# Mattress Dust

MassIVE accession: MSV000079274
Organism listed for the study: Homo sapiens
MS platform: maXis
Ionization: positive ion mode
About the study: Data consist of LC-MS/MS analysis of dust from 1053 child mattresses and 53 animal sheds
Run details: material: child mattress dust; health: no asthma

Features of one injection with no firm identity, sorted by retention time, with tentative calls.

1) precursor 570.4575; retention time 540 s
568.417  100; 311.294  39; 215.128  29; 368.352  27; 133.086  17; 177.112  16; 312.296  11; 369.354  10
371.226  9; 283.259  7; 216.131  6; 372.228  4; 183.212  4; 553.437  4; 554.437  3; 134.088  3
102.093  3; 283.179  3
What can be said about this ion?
Ion C29H64NO9+, likely [M+NH4]+ of C29H60O9; structure open.

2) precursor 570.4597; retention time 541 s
311.295  100 (C20H39O2+); 215.128  82 (C11H19O4+); 312.299  26; 133.086  25 (C6H13O3+); 568.416  23; 177.113  23; 216.131  13; 368.351  6
371.229  6 (C16H35O9+); 553.431  6 (C29H61O9+); 271.262  5 (C17H35O2+); 221.140  4 (C10H21O5+); 227.234  4 (C15H31O+); 134.091  4; 369.358  3; 183.213  3
178.115  3; 554.436  3; 315.289  3; 109.100  3; 217.134  3; 421.342  3
What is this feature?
Ion C29H64NO9+, likely [M+NH4]+ of C29H60O9; structure open. Likely class: Organooxygen compounds. A better scan would help confirm this.
Structure candidates for C29H60O9 [M+NH4]+, most likely first: CCCCCCCCCCCCCOCCOCCOCCOCCOCCOCCOCCOCCO 25%; CC(C)CCCCCCCCCCOCCOCCOCCOCCOCCOCCOCCOCCO 9%; none of these 66%

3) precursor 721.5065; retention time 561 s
721.506  100 (precursor); 307.264  3 (C20H35O2+); 323.259  2; 466.221  2; 471.233  2
What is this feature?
Ion C36H74NaO12+, likely [M+Na]+ of C36H74O12; structure open. This ion alone may not settle the call.

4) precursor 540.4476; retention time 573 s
457.350  100; 133.085  81; 458.352  56; 177.112  51; 327.201  38 (C14H31O8+); 459.356  31; 523.419  20 (C28H59O8+); 197.224  15
285.279  14 (C18H37O2+); 221.139  11; 117.091  10 (C6H13O2+); 329.302  9; 239.149  8 (C10H23O6+); 283.173  8 (C12H27O7+); 524.427  8; 241.252  7 (C16H33O+)
134.091  7; 328.208  6; 155.181  5 (C11H23+); 195.125  5
Best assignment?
Ion C28H62NO8+, likely [M+NH4]+ of C28H58O8; structure open. Likely class: Organooxygen compounds.
Structure candidates for C28H58O8 [M+NH4]+, most likely first: CCCCCCCCCCCCCCOCCOCCOCCOCCOCCOCCOCCO 49%; none of these 51%

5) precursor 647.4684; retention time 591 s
647.470  100 (precursor); 133.085  2 (C6H13O3+); 177.110  2
What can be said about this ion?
Tentative composition C33H68NaO10+. This ion alone may not settle the call.

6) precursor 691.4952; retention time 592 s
691.495  100 (precursor); 377.215  1; 177.113  1; 133.085  1 (C6H13O3+)
Best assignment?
Ion C35H72NaO11+, likely [M+Na]+ of C35H72O11; structure open. This ion alone may not settle the call.

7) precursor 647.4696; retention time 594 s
647.471  100 (precursor); 177.114  2; 133.086  2 (C6H13O3+); 144.077  1; 166.088  1; 377.212  1 (C16H34NaO8+); 134.095  1; 188.101  1
221.138  1 (C10H21O5+); 178.114  1
Best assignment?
Ion C33H68NaO10+, likely [M+Na]+ of C33H68O10; structure open.
Structure candidates for C33H68O10 [M+Na]+, most likely first: CCCCCCCCCCCCCCCOCCOCCOCCOCCOCCOCCOCCOCCOCCO 39%; CCCCCCCCCCCCCOCCOCCOCCOCCOCCOCCOCCOCCOCCOCC 12%; CCCCCCCCCCCCOCC(C)OCC(C)OCC(C)OCCOCCOCCOCCOCCOCCO 5%; none of these 44%

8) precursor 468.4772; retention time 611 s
283.263  100 (C18H35O2+); 468.476  29 (precursor); 284.267  21; 311.295  5 (C20H39O2+); 285.267  3; 186.219  2
Identity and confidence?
Ion C30H62NO2+, likely [M]+ of C30H62NO2; structure open. Likely class: Fatty Acyls.
Structure candidates for C30H62NO2 [M]+, most likely first: CCCCCCCCCCCCCCCC(=O)OCC[N+](C)(C)CCCCCCCCCC (in silico) 12%; tributyl(2-hexadecanoyloxyethyl)azanium, CCCCCCCCCCCCCCCC(=O)OCC[N+](CCCC)(CCCC)CCCC 11%; none of these 77%

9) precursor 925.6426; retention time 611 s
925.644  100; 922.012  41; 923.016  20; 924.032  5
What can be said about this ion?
The ion is C46H94NaO16+. This ion alone may not settle the call.

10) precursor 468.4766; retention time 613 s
283.263  100 (C18H35O2+); 468.478  37 (precursor); 311.293  30 (C20H39O2+); 284.265  23; 312.297  6; 255.233  4; 285.265  3
Which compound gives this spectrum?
Ion C30H62NO2+, likely [M]+ of C30H62NO2; structure open.
Structure candidates for C30H62NO2 [M]+, most likely first: CCCCCCCCCCCCCCCC(=O)OCC[N+](C)(C)CCCCCCCCCC (in silico) 12%; tributyl(2-hexadecanoyloxyethyl)azanium, CCCCCCCCCCCCCCCC(=O)OCC[N+](CCCC)(CCCC)CCCC 11%; none of these 77%

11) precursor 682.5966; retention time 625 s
283.263  100 (C18H35O2+); 682.597  34 (precursor); 307.262  23 (C20H35O2+); 284.265  19; 325.271  15 (C20H37O3+); 263.237  10 (C18H31O+); 308.267  9; 326.277  4
680.580  4; 617.464  4; 311.295  3; 245.223  3
Which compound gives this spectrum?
Tentative composition C41H80NO6+.

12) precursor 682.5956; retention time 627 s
283.262  100 (C18H35O2+); 682.596  49 (precursor); 307.262  31 (C20H35O2+); 284.267  17; 308.264  11; 311.293  10 (C20H39O2+); 325.272  10 (C20H37O3+); 263.233  8
245.226  7 (C18H29+); 323.258  5 (C20H35O3+); 297.241  5 (C18H33O3+); 326.272  4; 680.581  4; 309.280  4
Identity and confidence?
Tentative composition C41H80NO6+.

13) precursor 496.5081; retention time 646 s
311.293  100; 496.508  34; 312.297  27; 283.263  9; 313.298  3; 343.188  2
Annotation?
Formula candidates: C32H66NO2+ (69% of fragment height). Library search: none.

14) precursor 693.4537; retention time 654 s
693.454  100 (precursor); 505.347  18; 437.215  11 (C21H34NaO8+); 211.094  10; 506.352  6; 438.217  5; 227.127  5; 212.096  2
507.353  2; 171.103  2 (C9H15O3+); 283.262  2 (C18H35O2+); 483.367  2
What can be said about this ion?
Tentative composition C37H66NaO10+.

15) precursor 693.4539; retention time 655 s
693.455  100 (precursor); 505.349  17; 437.218  9 (C21H34NaO8+); 691.491  8; 211.091  6; 506.351  6
Identity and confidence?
Tentative composition C37H66NaO10+.

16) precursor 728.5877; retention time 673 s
133.085  100; 177.112  75; 711.558  32 (C38H79O11+); 728.585  29 (precursor); 341.340  20 (C22H45O2+); 221.138  16; 459.278  15 (C20H43O11+); 265.163  15 (C12H25O6+)
178.117  12; 712.558  11 (C37H78NO11+); 134.089  11; 385.365  10 (C24H49O3+); 183.208  9; 127.147  9 (C9H19+); 155.177  8; 415.251  7 (C18H39O10+)
175.096  7 (C8H15O4+); 253.287  6 (C18H37+); 179.126  6 (C8H19O4+); 342.342  6; 297.313  5 (C20H41O+); 135.100  5 (C6H15O3+)
Best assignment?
[M+NH4]+ of C38H78O11; a weak lead is CCCCCCCCCCCCCCCCCCOCCOCCOCCOCCOCCOCCOCCOCCOCCOCCO or something close to it. Likely class: Organooxygen compounds.
Structure candidates for C38H78O11 [M+NH4]+, most likely first: CCCCCCCCCCCCCCCCCCOCCOCCOCCOCCOCCOCCOCCOCCOCCOCCO 38%; none of these 62%

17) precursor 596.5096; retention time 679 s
133.086  100; 177.112  69; 579.482  47 (C32H67O8+); 327.202  46 (C14H31O8+); 221.138  22; 195.122  14 (C8H19O5+); 134.089  14; 341.338  13
580.483  12; 297.316  12 (C20H41O+); 596.514  9 (precursor); 178.114  8; 385.368  8; 328.205  8; 117.090  8 (C6H13O2+); 239.148  8 (C10H23O6+)
97.101  7 (C7H13+); 283.175  7 (C12H27O7+); 141.163  7 (C10H21+); 127.147  7 (C9H19+); 183.211  7 (C13H27+); 581.482  7
Identity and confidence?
[M+NH4]+ of C32H66O8; a weak lead is CCCCCCCCCCCCCCCCCCOCCOCCOCCOCCOCCOCCOCCO or something close to it. Likely class: Organooxygen compounds.
Structure candidates for C32H66O8 [M+NH4]+, most likely first: CCCCCCCCCCCCCCCCCCOCCOCCOCCOCCOCCOCCOCCO 52%; none of these 48%

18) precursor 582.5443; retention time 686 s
255.231  100 (C16H31O2+); 283.263  95 (C18H35O2+); 582.546  27 (precursor); 256.234  21; 284.265  20; 282.278  11 (C18H36NO+); 227.200  11 (C14H27O2+); 311.294  8 (C20H39O2+)
580.574  7
What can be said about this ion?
Tentative composition C36H72NO4+.

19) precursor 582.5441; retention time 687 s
255.231  100 (C16H31O2+); 283.263  82 (C18H35O2+); 582.547  36 (precursor); 256.235  23; 284.267  17; 282.278  15 (C18H36NO+); 227.203  14; 311.296  13 (C20H39O2+)
228.205  5; 312.292  5 (C19H38NO2+)
What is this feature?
Tentative composition C36H72NO4+. Likely class: Fatty Acyls.

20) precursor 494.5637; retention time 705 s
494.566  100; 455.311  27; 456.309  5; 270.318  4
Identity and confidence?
Tentative composition C34H72N+. A better scan would help confirm this.

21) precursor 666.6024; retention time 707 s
283.263  100 (C18H35O2+); 309.278  91 (C20H37O2+); 666.602  37 (precursor); 284.265  28; 310.282  21; 311.291  11 (C20H39O2+); 281.248  10 (C18H33O2+); 307.260  5 (C20H35O2+)
Which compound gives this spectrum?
Ion C41H80NO5+, likely [M]+ of C41H80NO5; structure open.
Structure candidates for C41H80NO5 [M]+, most likely first: CCCCCCCCC=CCCCCCCCC(=O)OCC[N+](C)(CCO)CCOC(=O)CCCCCCCCCCCCCCC (in silico) 20%; none of these 80%

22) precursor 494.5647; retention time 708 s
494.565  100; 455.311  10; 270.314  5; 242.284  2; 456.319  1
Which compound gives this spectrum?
Tentative composition C34H72N+.
